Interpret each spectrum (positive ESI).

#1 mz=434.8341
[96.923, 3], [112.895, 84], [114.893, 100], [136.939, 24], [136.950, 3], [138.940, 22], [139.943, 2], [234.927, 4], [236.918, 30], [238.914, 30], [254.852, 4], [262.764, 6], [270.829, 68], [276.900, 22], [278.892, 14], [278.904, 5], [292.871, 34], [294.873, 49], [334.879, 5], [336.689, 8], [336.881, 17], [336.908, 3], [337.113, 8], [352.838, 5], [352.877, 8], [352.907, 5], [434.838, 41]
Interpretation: Reads as inorganic or metal-containing ion. RT = 24 s

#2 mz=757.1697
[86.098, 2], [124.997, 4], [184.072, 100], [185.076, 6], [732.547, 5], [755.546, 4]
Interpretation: Tentative formulas, best first: C22H37N4O25+ (score 0.09, explains 68%). RT = 384 s

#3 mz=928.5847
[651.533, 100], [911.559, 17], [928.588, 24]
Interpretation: A weak lead: PI 40:6, C49H83O13P, [M+NH4]+. A better scan would help confirm this. RT = 350 s

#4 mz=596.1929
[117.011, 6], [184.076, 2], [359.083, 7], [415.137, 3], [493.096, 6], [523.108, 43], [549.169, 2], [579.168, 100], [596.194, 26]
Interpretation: Neutral losses: NH3 to 579.168. RT = 87 s

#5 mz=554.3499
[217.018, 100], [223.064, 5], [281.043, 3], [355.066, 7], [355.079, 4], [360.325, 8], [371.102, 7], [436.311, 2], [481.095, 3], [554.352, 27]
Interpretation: Tentative formulas, best first: C30H52NO6S+ (score 0.27, explains 65%). RT = 278 s

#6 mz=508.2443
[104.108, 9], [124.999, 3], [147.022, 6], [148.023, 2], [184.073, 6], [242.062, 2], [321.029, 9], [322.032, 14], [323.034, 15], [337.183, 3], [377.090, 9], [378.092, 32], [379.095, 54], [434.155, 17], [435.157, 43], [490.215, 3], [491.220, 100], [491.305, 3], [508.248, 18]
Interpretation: Neutral losses: NH3 to 491.220. Low-mass fragments fit 104.108 C5H14NO+. Tentative formulas, best first: C25H38N3O6S+ (score 0.41, explains 79%); C33H34NO4+ (score 0.27, explains 76%). RT = 132 s

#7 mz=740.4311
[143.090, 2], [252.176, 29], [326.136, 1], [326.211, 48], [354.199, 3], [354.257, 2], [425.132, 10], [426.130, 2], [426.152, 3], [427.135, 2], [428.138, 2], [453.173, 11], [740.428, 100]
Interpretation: Tentative formulas, best first: C35H67NO13P+ (score 0.16, explains 93%). RT = 31 s

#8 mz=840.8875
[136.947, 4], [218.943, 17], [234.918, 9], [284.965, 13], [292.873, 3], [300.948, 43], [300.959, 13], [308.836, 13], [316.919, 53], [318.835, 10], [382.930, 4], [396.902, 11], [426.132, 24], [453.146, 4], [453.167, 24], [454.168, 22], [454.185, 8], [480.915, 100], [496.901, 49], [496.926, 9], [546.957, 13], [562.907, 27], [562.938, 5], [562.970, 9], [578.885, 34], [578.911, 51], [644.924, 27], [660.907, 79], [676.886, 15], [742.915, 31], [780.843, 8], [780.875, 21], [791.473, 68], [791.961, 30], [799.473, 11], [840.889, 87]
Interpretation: Neutral losses: C2H4O2 to 780.875, H3PO4 to 742.915. RT = 29 s

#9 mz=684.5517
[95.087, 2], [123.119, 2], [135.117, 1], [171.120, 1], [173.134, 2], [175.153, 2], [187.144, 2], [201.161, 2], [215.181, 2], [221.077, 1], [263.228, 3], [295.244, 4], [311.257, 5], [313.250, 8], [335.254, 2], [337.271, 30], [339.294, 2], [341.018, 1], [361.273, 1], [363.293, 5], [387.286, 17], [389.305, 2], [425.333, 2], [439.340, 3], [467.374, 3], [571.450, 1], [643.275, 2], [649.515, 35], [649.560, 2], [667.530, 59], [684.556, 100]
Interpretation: Ion formula probably C43H74NO5+. A better scan would help confirm this. RT = 444 s

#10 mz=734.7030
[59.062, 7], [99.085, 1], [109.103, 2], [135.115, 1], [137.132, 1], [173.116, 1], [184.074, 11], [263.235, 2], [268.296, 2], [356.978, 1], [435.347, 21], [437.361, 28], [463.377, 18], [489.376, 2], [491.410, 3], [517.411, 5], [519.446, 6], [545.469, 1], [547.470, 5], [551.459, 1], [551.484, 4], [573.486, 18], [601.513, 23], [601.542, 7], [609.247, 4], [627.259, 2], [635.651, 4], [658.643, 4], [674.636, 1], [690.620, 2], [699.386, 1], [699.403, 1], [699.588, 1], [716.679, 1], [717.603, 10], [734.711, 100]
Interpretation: Low-mass fragments fit 109.103 C8H13+, 59.062 C2H7N2+. RT = 539 s

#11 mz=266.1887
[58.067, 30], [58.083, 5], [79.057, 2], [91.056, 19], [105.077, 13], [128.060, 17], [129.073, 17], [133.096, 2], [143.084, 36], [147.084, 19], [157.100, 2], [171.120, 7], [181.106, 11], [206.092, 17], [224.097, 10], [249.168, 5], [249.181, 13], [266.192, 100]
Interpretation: Ion formula probably C19H24N+. Much of the strong signal is not assigned to this ion. RT = 50 s

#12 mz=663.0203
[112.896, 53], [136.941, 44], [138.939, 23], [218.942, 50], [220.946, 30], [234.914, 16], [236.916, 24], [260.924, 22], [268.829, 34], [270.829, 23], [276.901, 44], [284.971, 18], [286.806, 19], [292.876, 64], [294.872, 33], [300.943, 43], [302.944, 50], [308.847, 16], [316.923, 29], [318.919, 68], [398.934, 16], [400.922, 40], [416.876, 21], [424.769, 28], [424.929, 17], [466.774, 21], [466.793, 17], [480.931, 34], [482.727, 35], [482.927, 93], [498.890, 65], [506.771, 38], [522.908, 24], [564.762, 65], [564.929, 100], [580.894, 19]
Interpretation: Reads as inorganic or metal-containing ion. RT = 24 s

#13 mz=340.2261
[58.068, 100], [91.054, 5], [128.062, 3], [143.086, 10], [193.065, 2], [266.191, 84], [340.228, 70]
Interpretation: Tentatively Levopropoxyphene, CCC(=O)OC(Cc1ccccc1)(c1ccccc1)C(C)CN(C)C (C22H29NO2, [M+H]+). RT = 50 s

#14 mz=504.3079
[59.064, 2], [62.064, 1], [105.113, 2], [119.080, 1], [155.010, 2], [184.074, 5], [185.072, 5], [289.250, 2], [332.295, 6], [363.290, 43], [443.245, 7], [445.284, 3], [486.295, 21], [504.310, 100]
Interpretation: Ion formula probably C25H47NO7P+. Likely class: Glycerophospholipids. RT = 101 s.
Peaks: 155.010: C3H8O5P+ | 184.074: C5H15NO4P+ | 332.295: C22H38NO+ | 363.290: C23H39O3+ | 504.310: precursor

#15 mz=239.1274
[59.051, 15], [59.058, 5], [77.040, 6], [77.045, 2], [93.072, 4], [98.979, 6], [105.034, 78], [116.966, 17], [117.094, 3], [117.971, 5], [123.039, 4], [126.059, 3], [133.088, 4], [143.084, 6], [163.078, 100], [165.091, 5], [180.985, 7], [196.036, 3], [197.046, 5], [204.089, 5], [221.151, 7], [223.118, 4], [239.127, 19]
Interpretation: Ion formula probably C13H19O4+. This spectrum alone may not be enough to confirm it. RT = 218 s

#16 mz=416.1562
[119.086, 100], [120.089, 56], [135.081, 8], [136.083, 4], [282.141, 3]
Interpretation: Low-mass fragments fit 119.086 C9H11+. RT = 42 s

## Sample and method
Species: Homo sapiens
Material: serum
Time: baseline
Method: positive mode
Clinical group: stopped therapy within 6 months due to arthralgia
Treatment: before aromatase inhibitor therapy
Title: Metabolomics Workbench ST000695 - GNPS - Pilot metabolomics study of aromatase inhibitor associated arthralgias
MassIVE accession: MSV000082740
